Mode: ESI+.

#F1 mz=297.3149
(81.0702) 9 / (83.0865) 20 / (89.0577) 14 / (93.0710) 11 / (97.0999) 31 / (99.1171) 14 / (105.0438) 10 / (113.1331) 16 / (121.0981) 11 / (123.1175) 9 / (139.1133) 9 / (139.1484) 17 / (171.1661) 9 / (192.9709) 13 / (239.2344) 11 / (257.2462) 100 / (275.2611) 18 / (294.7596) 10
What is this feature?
Best ion formula, uncertain: C20H41O+. Elutes at 7.7 min.

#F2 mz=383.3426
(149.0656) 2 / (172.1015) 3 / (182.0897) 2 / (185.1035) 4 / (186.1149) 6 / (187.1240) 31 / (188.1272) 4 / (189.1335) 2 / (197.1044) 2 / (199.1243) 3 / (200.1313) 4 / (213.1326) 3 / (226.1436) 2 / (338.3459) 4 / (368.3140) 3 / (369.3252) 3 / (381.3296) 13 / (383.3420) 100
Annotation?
Best ion formula, uncertain: C26H43N2+. A better scan would help confirm this. Elutes at 9.7 min.

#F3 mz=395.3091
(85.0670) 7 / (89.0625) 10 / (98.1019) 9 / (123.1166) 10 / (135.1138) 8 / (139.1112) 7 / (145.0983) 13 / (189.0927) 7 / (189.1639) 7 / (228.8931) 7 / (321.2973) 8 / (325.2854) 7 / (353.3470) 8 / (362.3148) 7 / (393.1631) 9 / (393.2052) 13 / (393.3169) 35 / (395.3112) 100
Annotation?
Best ion formula, uncertain: C22H44NaO4+. This ion alone may not settle the call. Elutes at 8.3 min.

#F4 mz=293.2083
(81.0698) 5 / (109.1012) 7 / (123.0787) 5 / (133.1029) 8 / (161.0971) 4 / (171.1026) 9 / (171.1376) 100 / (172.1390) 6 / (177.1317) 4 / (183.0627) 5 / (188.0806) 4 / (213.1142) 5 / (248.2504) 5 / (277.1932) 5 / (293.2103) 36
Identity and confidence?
Best ion formula, uncertain: C18H29O3+. A better scan would help confirm this. Estimated probability 0.67. Elutes at 4.8 min.
Peak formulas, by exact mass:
  293.2103 C18H29O3+ precursor
  171.1376 C10H19O2+
  123.0787 C8H11O+
  109.1012 C8H13+
  81.0698 C6H9+

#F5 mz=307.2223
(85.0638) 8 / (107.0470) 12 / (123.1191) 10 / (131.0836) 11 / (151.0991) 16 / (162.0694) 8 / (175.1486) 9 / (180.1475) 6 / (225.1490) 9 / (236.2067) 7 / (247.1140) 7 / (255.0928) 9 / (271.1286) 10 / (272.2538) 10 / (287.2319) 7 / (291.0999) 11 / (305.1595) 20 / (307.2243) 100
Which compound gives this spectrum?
Best ion formula, uncertain: C17H32NaO3+. This ion alone may not settle the call. Elutes at 5.2 min.

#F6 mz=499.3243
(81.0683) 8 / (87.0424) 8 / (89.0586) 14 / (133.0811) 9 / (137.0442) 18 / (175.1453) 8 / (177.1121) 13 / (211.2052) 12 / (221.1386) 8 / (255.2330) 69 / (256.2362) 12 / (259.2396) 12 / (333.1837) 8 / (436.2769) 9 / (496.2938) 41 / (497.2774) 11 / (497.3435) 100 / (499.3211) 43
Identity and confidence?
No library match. No formula scored well. Fragments with one fitting formula: 89.0586 C4H9O2+, 87.0424 C4H7O2+. Elutes at 6.7 min.

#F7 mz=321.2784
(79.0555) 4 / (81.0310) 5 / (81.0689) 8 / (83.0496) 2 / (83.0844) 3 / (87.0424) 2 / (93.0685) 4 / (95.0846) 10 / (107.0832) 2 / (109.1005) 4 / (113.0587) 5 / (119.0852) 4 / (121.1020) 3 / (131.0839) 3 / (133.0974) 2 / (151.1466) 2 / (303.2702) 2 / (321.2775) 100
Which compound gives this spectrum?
Ion C21H37O2+, likely [M+H]+ of C21H36O2; structure open. Estimated probability 0.84. Elutes at 6.7 min.
Peak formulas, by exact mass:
  321.2775 C21H37O2+ precursor
  151.1466 C11H19+
  131.0839 C10H11+
  119.0852 C9H11+
  113.0587 C6H9O2+
  109.1005 C8H13+
  95.0846 C7H11+
  93.0685 C7H9+
  87.0424 C4H7O2+
  83.0844 C6H11+
  83.0496 C5H7O+
  81.0689 C6H9+

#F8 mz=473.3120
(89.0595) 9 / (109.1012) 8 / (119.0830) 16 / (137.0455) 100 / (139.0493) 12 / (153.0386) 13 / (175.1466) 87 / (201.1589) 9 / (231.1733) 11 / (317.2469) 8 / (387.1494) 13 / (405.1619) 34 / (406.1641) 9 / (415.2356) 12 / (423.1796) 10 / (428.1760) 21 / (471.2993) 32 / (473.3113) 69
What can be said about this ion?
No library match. No formula scored well. Fragments with one fitting formula: 109.1012 C8H13+, 89.0595 C4H9O2+. Elutes at 5.4 min.

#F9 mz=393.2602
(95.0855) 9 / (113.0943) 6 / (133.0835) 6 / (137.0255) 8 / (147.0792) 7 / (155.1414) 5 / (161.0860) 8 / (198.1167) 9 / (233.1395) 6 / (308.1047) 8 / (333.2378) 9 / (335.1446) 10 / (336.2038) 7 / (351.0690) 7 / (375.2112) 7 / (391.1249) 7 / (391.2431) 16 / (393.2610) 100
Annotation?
Best ion formula, uncertain: C18H37N2O7+. This ion alone may not settle the call. Elutes at 4.6 min.

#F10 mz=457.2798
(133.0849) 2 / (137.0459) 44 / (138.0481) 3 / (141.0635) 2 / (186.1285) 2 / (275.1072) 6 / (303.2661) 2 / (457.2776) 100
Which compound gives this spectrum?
Best ion formula, uncertain: C25H37N4O4+. Estimated probability 0.58. Elutes at 6.3 min.
Peak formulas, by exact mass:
  457.2776 C25H37N4O4+ precursor
  303.2661 C21H35O+
  141.0635 C6H9N2O2+
  137.0459 C5H5N4O+
Candidates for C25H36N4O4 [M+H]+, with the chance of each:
  CC(C)=CCCC(C)=CCCC(C)=CCn1cnc2c(ncn2C2CC(O)C(CO)O2)c1=O: 0.38
  other: 0.62

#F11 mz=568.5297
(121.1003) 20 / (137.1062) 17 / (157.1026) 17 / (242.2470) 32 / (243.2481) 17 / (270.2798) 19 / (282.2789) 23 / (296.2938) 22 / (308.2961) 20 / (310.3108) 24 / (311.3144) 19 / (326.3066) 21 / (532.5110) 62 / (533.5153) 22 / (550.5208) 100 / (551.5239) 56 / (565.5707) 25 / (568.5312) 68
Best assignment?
Best ion formula, uncertain: C35H70NO4+. Elutes at 8.8 min.

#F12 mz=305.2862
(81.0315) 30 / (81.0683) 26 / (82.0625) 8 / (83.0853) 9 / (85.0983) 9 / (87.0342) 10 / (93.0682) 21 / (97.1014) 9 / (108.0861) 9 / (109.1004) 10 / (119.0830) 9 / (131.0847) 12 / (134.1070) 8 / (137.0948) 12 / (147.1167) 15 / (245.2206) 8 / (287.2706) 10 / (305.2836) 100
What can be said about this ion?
The ion is C21H37O+. A better scan would help confirm this. Estimated probability 0.95. Elutes at 7.8 min.
Peak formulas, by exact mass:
  305.2836 C21H37O+ precursor
  287.2706 C21H35+
  147.1167 C11H15+
  137.0948 C9H13O+
  131.0847 C10H11+
  109.1004 C8H13+
  97.1014 C7H13+
  93.0682 C7H9+
  83.0853 C6H11+
  81.0683 C6H9+
  81.0315 C5H5O+
Candidates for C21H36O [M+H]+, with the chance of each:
  CCCCCCCCCCCC=CCCCCc1ccco1 (in silico): 0.05
  14-methylicos-4-en-1-yn-3-one, C#CC(=O)C=CCCCCCCCCC(C)CCCCCC: 0.04
  9S,10R-Epoxy-1,3Z,6Z-heneicosatriene, C=CC=CCC=CCC1OC1CCCCCCCCCCC: 0.03
  other: 0.88

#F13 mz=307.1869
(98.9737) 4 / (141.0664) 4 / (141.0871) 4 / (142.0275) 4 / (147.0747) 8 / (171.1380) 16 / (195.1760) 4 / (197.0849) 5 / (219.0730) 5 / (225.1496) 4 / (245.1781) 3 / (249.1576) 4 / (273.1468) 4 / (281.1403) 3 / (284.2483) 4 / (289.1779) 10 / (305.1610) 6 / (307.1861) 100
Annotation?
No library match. Formula candidates: C14H23N6O2+, score 0.08. Fragments with one fitting formula: 147.0747 C5H11N2O3+. Elutes at 4.8 min.

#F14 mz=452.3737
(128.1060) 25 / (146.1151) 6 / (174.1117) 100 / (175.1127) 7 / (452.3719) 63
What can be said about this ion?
Best ion formula, uncertain: C27H50NO4+. Estimated probability 0.66. Elutes at 6.7 min.
Peak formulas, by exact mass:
  452.3719 C27H50NO4+ precursor
  174.1117 C8H16NO3+
  128.1060 C7H14NO+

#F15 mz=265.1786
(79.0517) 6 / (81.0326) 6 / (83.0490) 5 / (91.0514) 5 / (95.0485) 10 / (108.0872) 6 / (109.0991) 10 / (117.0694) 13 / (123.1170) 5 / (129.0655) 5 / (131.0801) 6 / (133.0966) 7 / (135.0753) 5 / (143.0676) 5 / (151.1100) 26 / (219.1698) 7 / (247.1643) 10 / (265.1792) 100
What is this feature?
The ion is C16H25O3+. Elutes at 4.9 min.

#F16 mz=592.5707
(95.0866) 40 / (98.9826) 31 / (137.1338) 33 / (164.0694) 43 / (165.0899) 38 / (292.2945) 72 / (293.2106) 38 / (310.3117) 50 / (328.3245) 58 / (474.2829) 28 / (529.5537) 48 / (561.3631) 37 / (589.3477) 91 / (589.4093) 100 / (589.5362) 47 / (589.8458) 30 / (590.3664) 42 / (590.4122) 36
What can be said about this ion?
Best ion formula, uncertain: C38H74NO3+. A better scan would help confirm this. Some main peaks are unassigned, so the spectrum may be mixed. Elutes at 10.2 min.

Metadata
Species: Homo sapiens
Instrument: maXis impact HD
Preparation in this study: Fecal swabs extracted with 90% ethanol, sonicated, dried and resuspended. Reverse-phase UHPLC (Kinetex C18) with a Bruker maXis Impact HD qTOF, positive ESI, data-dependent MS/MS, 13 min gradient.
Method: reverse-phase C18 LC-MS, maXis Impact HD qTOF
Material: stool (fecal swab)
Extract: 90% ethanol-water
Data set: American Gut Phase 1 - Metabolomics
Tags: human, stool, fecal, metabolome
